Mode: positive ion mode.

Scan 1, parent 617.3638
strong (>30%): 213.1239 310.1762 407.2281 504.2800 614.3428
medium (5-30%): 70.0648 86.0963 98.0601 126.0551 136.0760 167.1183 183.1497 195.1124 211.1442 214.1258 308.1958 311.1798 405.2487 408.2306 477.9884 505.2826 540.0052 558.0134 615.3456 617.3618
Small ions: 86.0963 C5H12N+, 70.0648 C4H8N+. No confident formula. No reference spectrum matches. Eluted at 3.6 min.

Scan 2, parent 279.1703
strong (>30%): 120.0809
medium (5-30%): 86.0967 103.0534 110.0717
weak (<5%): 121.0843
Tentatively 2-[[(2S)-2-amino-3-phenylpropanoyl]amino]hexanoic acid, CCCCC(NC(=O)C(N)Cc1ccccc1)C(=O)O or a related isomer (C15H22N2O3, [M+H]+). Confidence 0.52. Eluted at 3.2 min.
Fragment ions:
- 86.0967 C5H12N+ loss of C10H11NO3
- 103.0534 C8H7+ loss of C7H16N2O3
- 120.0809 C8H10N+ loss of C7H13NO3

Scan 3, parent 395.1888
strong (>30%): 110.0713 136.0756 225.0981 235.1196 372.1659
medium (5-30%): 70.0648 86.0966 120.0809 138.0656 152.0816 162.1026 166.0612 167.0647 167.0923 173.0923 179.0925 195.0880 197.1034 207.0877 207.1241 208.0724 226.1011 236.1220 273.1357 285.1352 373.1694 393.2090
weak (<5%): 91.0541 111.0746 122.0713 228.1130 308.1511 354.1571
Small ions: 86.0966 C5H12N+, 70.0648 C4H8N+. No confident formula. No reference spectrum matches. Eluted at 3.4 min.

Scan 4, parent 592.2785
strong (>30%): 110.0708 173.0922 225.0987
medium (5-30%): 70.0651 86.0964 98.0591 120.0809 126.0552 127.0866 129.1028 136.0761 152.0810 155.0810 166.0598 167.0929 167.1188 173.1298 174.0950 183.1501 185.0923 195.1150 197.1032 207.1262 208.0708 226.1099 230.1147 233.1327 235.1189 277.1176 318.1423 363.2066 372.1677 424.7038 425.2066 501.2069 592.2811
Small ions: 86.0964 C5H12N+, 70.0651 C4H8N+. No confident formula. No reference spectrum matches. Eluted at 3.4 min.

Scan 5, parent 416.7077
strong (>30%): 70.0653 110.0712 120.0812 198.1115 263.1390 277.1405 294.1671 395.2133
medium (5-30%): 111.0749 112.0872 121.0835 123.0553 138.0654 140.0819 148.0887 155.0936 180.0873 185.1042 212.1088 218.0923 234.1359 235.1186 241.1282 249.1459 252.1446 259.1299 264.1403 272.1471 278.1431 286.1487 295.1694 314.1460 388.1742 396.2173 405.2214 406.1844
Small ions: 70.0653 C4H8N+. No confident formula. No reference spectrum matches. Eluted at 3.4 min.

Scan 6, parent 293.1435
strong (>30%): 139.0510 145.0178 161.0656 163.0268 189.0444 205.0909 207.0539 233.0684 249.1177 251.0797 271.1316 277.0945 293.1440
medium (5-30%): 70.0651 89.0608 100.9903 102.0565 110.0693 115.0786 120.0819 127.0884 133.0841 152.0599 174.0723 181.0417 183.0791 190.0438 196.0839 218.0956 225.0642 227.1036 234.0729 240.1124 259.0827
Reads as calcium adduct ion (CaC15H25O3+). Confidence 0.55. Eluted at 3.5 min.

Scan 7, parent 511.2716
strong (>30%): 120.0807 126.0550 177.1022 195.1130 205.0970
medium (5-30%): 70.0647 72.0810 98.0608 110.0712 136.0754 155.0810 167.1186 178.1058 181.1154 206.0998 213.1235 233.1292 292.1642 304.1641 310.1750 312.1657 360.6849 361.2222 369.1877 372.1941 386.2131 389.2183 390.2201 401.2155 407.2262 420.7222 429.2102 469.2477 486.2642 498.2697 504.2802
Small ions: 72.0810 C4H10N+, 70.0647 C4H8N+. No confident formula. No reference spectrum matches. Eluted at 3.5 min.

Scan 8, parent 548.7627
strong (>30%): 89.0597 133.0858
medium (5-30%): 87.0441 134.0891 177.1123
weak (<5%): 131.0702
Small ions: 89.0597 C4H9O2+, 87.0441 C4H7O2+. No confident formula. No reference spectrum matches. Eluted at 3.5 min.

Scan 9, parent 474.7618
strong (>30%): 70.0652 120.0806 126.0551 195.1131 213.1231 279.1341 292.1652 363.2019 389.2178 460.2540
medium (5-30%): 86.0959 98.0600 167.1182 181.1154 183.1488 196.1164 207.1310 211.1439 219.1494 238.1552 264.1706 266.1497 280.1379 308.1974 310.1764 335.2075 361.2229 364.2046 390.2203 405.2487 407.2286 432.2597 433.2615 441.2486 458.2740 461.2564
Small ions: 86.0959 C5H12N+, 70.0652 C4H8N+. No confident formula. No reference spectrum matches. Eluted at 3.4 min.

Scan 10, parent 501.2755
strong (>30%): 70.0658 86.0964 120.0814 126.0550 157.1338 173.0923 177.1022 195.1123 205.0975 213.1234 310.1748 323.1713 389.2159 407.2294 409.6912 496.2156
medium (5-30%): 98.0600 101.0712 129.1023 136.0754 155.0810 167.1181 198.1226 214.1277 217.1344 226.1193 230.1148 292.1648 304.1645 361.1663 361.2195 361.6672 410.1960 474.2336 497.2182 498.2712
Small ions: 101.0712 C4H9N2O+, 86.0964 C5H12N+, 70.0658 C4H8N+. No confident formula. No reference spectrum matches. Eluted at 3.6 min.

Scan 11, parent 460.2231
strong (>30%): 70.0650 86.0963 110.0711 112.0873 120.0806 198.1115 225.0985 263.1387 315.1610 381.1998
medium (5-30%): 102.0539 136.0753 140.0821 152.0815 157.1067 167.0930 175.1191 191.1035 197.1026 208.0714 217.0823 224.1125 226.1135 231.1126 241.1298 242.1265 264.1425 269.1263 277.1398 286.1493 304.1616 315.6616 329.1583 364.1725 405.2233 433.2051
Small ions: 102.0539 C4H8NO2+, 86.0963 C5H12N+, 70.0650 C4H8N+. No confident formula. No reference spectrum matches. Eluted at 3.4 min.

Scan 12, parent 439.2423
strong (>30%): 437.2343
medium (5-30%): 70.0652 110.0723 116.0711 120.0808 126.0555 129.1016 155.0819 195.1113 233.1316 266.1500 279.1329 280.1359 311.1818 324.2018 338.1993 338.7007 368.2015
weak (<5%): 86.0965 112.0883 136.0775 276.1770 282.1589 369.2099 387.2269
Small ions: 116.0711 C5H10NO2+, 70.0652 C4H8N+. No confident formula. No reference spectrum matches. Eluted at 3.3 min.

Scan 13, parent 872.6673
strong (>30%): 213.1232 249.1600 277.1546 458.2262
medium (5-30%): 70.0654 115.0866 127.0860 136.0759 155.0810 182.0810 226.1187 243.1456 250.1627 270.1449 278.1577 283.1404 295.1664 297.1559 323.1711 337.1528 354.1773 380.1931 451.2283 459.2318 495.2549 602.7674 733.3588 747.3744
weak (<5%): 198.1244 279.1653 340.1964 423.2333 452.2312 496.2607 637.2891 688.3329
Small ions: 115.0866 C5H11N2O+, 70.0654 C4H8N+. No confident formula. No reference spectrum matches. Eluted at 3.2 min.

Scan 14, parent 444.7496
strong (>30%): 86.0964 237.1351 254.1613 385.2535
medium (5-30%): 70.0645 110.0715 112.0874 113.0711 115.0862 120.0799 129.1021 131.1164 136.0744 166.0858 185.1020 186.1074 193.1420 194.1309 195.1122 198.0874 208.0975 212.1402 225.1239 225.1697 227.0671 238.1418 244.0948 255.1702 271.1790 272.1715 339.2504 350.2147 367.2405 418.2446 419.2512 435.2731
Small ions: 115.0862 C5H11N2O+, 86.0964 C5H12N+, 70.0645 C4H8N+. No confident formula. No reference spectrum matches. Eluted at 3.5 min.

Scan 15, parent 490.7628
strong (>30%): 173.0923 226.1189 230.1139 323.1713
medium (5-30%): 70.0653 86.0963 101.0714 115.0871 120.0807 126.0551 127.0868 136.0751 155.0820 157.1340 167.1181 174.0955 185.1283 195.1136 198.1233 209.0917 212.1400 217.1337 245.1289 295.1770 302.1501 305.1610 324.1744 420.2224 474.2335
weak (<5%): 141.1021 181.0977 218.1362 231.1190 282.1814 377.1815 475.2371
Small ions: 115.0871 C5H11N2O+, 101.0714 C4H9N2O+, 86.0963 C5H12N+, 70.0653 C4H8N+. No confident formula. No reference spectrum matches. Eluted at 3.6 min.

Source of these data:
Organism or sample type: Homo sapiens
Mass spectrometer: maXis
Run details: material: saliva; extract: methanol; time: time point 9; treatment: after tooth brushing; method: Vials
Project: SEED - Saliva Metabolomics
Tags: SEED, Saliva
